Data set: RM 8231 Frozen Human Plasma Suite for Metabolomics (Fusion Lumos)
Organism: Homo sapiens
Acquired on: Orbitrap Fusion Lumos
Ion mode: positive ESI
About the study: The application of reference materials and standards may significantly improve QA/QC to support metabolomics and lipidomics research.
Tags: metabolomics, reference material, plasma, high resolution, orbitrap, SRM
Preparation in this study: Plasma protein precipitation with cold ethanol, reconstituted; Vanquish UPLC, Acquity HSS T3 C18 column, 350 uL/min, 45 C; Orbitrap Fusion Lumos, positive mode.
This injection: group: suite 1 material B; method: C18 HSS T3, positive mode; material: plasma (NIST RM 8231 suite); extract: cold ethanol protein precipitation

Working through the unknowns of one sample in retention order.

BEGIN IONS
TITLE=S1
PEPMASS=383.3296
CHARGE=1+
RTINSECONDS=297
57.0693 10 C4H9+
81.0691 34 C6H9+
83.0849 8 C6H11+
93.0690 7 C7H9+
95.0845 14 C7H11+
107.0483 7 C7H7O+
109.1002 8 C8H13+
135.1164 7 C10H15+
175.1105 7 C12H15O+
383.3295 100 C27H43O+ (precursor)
END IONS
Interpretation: [M+H]+ of C27H42O; a weak lead is 3,5-cholestadien-7-one, CC(C)CCCC(C)C1CCC2C3C(=O)C=C4C=CCCC4(C)C3CCC12C or something close to it. Likely class: Steroids and steroid derivatives.
Candidates for C27H42O [M+H]+, with the chance of each: 3,5-cholestadien-7-one, CC(C)CCCC(C)C1CCC2C3C(=O)C=C4C=CCCC4(C)C3CCC12C, p=0.41; CC(C)CCCC(C)C1CCC2C3=CC=C4CC(=O)CCC4(C)C3CCC21C, p=0.20; CC(C)CCCC(C)C1CCC2C3=CC(=O)C4CC=CCC4(C)C3CCC21C, p=0.06; something else, p=0.33

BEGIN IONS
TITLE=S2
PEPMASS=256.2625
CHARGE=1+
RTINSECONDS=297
55.0537 4 C4H7+
57.0694 22 C4H9+
69.0694 4 C5H9+
71.0850 6 C5H11+
74.0594 7 C3H8NO+
83.0849 5 C6H11+
84.9589 12
88.0749 21 C4H10NO+
102.0905 12 C5H12NO+
256.2624 100 C16H34NO+ (precursor)
END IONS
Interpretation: Likely Palmitamide, CCCCCCCCCCCCCCCC(N)=O or a close isomer (C16H33NO, [M+H]+). Likely class: Fatty Acyls.
Candidates for C16H33NO [M+H]+, with the chance of each: Palmitamide, CCCCCCCCCCCCCCCC(N)=O, p=0.45; something else, p=0.55

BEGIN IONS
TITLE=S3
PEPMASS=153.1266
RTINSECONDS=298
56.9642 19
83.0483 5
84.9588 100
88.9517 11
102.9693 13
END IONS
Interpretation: C10H17O+; most likely C10H16O as [M+H]+. No structure assigned. Some main peaks are unassigned, so the spectrum may be mixed.

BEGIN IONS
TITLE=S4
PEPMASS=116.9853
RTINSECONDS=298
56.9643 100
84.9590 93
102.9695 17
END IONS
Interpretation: Reads as inorganic or metal-containing ion.

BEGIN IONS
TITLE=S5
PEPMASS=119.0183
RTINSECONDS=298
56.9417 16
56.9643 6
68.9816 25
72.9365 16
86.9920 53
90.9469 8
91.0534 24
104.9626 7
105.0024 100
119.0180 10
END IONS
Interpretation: Reads as magnesium adduct ion (MgC2H7O4+).

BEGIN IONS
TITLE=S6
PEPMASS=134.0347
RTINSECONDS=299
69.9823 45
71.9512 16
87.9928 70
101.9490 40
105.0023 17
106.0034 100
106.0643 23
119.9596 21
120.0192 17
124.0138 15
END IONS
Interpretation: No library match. No formula scored well. Losses from the precursor: C2H4 to 106.0034, C2H6O to 87.9928.

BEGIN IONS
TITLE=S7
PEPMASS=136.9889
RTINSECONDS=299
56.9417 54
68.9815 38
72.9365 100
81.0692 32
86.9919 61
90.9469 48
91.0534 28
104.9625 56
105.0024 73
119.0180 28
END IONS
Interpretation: Reads as iron adduct ion (FeC2H9O3+).

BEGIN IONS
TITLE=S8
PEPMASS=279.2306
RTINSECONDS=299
57.0694 19 C4H9+
67.0536 46 C5H7+
79.0535 13 C6H7+
81.0692 57 C6H9+
84.9590 21
95.0848 44 C7H11+
107.0846 15 C8H11+
109.1005 18 C8H13+
121.1002 16 C9H13+
149.0224 100
END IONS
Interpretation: The ion is C18H31O2+.

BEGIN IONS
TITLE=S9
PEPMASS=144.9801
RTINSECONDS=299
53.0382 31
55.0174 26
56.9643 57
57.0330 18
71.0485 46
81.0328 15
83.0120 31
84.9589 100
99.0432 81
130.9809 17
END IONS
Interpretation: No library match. No formula scored well. Losses from the precursor: C2H4O2 to 84.9589. By mass alone: 83.0120 C4H3O2+.

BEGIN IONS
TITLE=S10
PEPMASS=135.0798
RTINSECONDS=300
56.9643 25
77.0380 10 C6H5+ (loss of C3H6O)
84.9590 65
91.0535 16 C7H7+ (loss of C2H4O)
95.0484 18 C6H7O+ (loss of C3H4)
102.9695 8
103.0534 57 C8H7+ (loss of CH4O)
105.0327 45 C7H5O+ (loss of C2H6)
105.0691 9 C8H9+ (loss of CH2O)
135.0795 100 C9H11O+ (precursor)
END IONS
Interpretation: C9H11O+; most likely C9H10O as [M+H]+. No structure assigned.
Candidates for C9H10O [M+H]+, with the chance of each: 1-methoxyethenylbenzene, C=C(OC)c1ccccc1, p=0.49; 1-methoxycubane, COC12C3C4C5C3C1C5C42, p=0.09; 4-(methoxymethyl)cyclohepta-1,2,4,6-tetraene, COCC1=CC=CC=C=C1, p=0.06; something else, p=0.36

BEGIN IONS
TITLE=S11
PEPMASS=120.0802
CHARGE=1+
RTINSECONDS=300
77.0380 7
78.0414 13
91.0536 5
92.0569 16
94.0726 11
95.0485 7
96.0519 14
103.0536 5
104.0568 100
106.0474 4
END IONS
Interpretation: The ion is C8H10N+. May be an in-source fragment. Some main peaks are unassigned, so the spectrum may be mixed.

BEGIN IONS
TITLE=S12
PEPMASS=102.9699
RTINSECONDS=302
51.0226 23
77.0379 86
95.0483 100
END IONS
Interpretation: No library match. No formula scored well.

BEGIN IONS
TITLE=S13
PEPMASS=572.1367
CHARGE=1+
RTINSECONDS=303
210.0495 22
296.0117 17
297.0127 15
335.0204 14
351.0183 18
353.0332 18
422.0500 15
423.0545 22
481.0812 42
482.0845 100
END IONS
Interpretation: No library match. Formula candidates: C19H30N3O15S+ (94% of fragment height).

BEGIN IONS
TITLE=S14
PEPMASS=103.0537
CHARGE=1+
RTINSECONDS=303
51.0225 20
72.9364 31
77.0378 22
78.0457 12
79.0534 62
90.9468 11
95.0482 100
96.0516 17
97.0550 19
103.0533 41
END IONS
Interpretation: The ion is C8H7+. A better scan would help confirm this. Some main peaks are unassigned, so the spectrum may be mixed.

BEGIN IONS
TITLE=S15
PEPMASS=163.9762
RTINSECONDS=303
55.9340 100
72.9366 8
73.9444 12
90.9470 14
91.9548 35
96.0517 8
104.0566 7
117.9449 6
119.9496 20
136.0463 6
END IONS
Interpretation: Reads as inorganic or metal-containing ion.

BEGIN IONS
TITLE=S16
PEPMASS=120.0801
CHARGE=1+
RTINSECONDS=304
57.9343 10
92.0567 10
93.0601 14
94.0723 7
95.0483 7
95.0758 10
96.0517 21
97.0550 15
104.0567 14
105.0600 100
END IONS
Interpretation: Ion formula probably C8H10N+. A better scan would help confirm this. Some main peaks are unassigned, so the spectrum may be mixed.

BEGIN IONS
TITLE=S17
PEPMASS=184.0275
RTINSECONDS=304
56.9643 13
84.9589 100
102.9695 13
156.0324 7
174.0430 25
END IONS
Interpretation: Reads as inorganic or metal-containing ion.

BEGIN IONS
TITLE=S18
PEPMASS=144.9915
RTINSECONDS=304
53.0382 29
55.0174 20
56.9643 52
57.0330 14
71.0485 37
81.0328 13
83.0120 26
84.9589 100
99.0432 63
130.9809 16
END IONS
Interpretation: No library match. No formula scored well. By mass alone: 83.0120 C4H3O2+.

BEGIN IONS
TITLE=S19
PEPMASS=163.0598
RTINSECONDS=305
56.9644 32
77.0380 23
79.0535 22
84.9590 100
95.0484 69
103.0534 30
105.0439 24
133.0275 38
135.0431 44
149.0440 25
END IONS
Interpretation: Ion formula probably C6H11O5+. Some main peaks are unassigned, so the spectrum may be mixed.

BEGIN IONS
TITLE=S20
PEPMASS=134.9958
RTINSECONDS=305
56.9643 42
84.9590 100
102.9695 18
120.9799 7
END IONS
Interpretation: Reads as calcium adduct ion (CaC2H7O4+).

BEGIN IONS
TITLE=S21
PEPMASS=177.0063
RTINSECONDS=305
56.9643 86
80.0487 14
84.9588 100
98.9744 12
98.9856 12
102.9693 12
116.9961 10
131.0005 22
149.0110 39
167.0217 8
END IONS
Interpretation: Reads as calcium adduct ion (CaC4H9O5+).

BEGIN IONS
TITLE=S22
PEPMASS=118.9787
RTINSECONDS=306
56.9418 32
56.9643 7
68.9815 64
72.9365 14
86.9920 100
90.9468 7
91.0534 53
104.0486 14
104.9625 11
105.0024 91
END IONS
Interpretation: Reads as iron adduct ion (FeC2H7O2+). A better scan would help confirm this.

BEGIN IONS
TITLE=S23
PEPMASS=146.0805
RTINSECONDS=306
56.0490 43 C3H6N+ (loss of C3H6O3)
70.0645 38 C4H8N+ (loss of C2H4O3)
81.0328 46 C5H5O+ (loss of CH7NO2)
82.0644 75 C5H8N+ (loss of CH2O2 + H2O)
83.0484 43 C5H7O+ (loss of CH5NO2)
86.0594 44 C4H8NO+ (loss of C2H4O2)
91.0535 69
100.0749 94 C5H10NO+ (loss of CH2O2)
118.0642 100
146.0804 38 C6H12NO3+ (precursor)
END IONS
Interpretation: Ion formula probably C6H12NO3+.

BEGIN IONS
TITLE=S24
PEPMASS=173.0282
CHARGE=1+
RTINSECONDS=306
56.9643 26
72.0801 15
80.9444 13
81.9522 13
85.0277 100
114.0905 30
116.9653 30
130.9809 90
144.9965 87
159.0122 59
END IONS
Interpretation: Reads as inorganic or metal-containing ion. A better scan would help confirm this.

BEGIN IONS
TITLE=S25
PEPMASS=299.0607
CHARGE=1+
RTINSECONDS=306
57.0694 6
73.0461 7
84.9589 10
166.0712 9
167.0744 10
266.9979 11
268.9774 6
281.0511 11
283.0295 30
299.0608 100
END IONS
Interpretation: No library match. No formula scored well. By mass alone: 57.0694 C4H9+.

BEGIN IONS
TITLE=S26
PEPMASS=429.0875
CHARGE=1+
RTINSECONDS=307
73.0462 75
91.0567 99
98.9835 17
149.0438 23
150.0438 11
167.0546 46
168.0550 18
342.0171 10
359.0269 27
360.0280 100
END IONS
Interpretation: Reads as siloxane background ion. A better scan would help confirm this.

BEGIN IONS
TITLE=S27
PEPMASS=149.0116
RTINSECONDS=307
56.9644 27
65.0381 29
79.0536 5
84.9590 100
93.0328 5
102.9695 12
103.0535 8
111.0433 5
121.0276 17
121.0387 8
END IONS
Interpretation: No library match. No formula scored well. Losses from the precursor: C2H6O to 102.9695.

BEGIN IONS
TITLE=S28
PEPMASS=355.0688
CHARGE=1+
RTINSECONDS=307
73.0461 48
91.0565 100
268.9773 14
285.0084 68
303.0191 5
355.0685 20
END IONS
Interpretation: Reads as siloxane background ion.

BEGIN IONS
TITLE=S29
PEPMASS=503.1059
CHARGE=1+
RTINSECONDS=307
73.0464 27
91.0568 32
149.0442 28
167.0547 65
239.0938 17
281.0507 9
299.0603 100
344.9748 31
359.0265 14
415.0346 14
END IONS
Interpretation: Reads as siloxane background ion.

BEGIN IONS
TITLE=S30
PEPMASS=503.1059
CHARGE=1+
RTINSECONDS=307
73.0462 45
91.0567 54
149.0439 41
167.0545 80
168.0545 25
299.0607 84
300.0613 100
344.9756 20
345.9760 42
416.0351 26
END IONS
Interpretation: Reads as siloxane background ion.
